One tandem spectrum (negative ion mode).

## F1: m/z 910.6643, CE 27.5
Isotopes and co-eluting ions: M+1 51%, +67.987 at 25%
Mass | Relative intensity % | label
68.9956 | 10 | CF3-
91.9735 | 35 | 
112.9871 | 100 | C2F3O2-
117.9974 | 11 | 
126.9541 | 9 | 
431.6695 | 12 | 
Call: Probably HexCer 41:1;O2, C47H91NO8, as [M+CF3COO]-. Another ion of the same compound would help confirm this. RT = 16.2 min

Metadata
Species: Mus musculus
MS platform: Thermo Q Exactive Orbitrap
Treatment: dimethyl fumarate
Material: blood plasma
Medium: control diet
This injection: chromatography: Reversed phase; Thermo Acclaim C30 (150 x 2.1mm,3um); sample source: Plasma; diet: ctrl
Dataset: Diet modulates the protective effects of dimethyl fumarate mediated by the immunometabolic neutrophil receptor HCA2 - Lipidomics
